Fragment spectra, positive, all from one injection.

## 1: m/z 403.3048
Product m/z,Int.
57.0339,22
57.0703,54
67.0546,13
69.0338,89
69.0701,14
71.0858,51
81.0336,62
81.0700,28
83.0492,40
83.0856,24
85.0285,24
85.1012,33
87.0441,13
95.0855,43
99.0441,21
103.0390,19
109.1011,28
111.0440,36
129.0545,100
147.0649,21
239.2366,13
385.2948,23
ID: [M+H]+ of C22H42O6; a weak lead is Span 40, CCCCCCCCCCCCCCCC(=O)OCC(O)C1OCC(O)C1O or something close to it. Likely class: Fatty Acyls. Confidence 0.66. Eluted at 7.4 min.
Candidates, with the chance of each: 0.66 Span 40, CCCCCCCCCCCCCCCC(=O)OCC(O)C1OCC(O)C1O as [M+H]+; 0.07 CCCCCCCCCCCCCCCC(=O)OC(C(O)CO)C(O)C(O)CO as [M+H-H2O]+; 0.06 CCCCCCCCCCCCCCCC(=O)OC(CO)C(O)C(O)C(O)CO as [M+H-H2O]+; 0.05 2,3,4,5,6-pentahydroxyhexyl hexadecanoate, CCCCCCCCCCCCCCCC(=O)OCC(O)C(O)C(O)C(O)CO as [M+H-H2O]+; 0.04 CCCCCCCCCCCCCCCC(=O)OC(CO)C1OCC(O)C1O as [M+H]+; 0.12 something else
Fragment ions: m/z 385.2948 C22H41O5+; m/z 239.2366 C16H31O+; m/z 147.0649 C6H11O4+; m/z 129.0545 C6H9O3+; m/z 111.0440 C6H7O2+; m/z 109.1011 C8H13+; m/z 103.0390 C4H7O3+; m/z 99.0441 C5H7O2+; m/z 95.0855 C7H11+; m/z 87.0441 C4H7O2+; m/z 85.1012 C6H13+; m/z 85.0285 C4H5O2+; m/z 83.0856 C6H11+; m/z 83.0492 C5H7O+; m/z 81.0700 C6H9+; m/z 81.0336 C5H5O+; m/z 71.0858 C5H11+; m/z 69.0701 C5H9+; m/z 69.0338 C4H5O+; m/z 67.0546 C5H7+; m/z 57.0703 C4H9+; m/z 57.0339 C3H5O+

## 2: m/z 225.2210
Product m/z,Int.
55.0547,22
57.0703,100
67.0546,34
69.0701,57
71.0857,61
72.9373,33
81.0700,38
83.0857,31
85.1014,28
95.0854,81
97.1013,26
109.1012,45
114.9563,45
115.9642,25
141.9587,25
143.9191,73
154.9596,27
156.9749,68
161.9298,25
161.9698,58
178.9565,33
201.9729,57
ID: Ion formula C15H29O+; adduct and structure open. Much of the strong signal is not assigned to this ion. Eluted at 7.4 min.

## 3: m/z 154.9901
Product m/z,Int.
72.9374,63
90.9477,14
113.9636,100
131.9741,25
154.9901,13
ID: Reads as inorganic or metal-containing ion. Confidence 0.80. Eluted at 7.4 min.

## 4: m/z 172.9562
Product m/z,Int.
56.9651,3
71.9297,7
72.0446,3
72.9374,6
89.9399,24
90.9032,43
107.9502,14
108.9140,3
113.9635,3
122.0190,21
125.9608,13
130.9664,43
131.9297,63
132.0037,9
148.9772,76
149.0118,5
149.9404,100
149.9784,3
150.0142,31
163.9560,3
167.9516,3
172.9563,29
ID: Reads as inorganic or metal-containing ion. Confidence 0.80. Eluted at 7.4 min.

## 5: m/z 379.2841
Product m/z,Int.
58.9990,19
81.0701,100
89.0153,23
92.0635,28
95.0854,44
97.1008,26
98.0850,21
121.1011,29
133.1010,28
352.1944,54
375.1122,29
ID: Ion formula probably C23H39O4+. Confidence 0.82. Eluted at 7.4 min.
Fragment ions: m/z 133.1010 C10H13+; m/z 121.1011 C9H13+; m/z 97.1008 C7H13+; m/z 95.0854 C7H11+; m/z 81.0701 C6H9+

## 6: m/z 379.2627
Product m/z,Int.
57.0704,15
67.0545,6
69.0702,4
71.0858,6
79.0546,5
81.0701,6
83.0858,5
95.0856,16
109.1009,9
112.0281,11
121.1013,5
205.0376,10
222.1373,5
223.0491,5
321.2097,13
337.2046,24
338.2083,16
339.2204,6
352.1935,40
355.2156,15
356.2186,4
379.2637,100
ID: Low-mass fragments fit 121.1013 C9H13+, 109.1009 C8H13+, 95.0856 C7H11+, 83.0858 C6H11+, 81.0701 C6H9+, 79.0546 C6H7+, 71.0858 C5H11+, 69.0702 C5H9+, 67.0545 C5H7+, 57.0704 C4H9+. Eluted at 7.4 min.

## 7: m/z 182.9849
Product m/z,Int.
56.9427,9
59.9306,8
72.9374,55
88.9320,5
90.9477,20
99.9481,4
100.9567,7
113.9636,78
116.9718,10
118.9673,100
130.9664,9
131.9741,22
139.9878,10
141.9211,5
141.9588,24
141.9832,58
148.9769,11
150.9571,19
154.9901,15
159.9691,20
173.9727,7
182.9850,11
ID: Reads as inorganic or metal-containing ion. Confidence 0.80. Eluted at 7.4 min.

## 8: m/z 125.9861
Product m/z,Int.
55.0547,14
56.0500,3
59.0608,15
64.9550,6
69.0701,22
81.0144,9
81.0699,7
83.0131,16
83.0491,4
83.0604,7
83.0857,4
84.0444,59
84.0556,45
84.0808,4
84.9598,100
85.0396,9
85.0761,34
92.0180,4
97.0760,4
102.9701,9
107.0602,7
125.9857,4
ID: Unassigned. Eluted at 7.4 min.

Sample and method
Organism or sample type: Mus musculus
MS platform: Q Exactive
Preparation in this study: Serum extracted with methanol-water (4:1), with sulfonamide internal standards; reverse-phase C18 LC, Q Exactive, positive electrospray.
Material: serum
Extract: methanol-water (4:1)
Health: healthy
Strain: C57BL/6N
Treatment: control (no sleep deprivation)
Method: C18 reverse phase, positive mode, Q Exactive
Dataset: ONR Primary - plasma
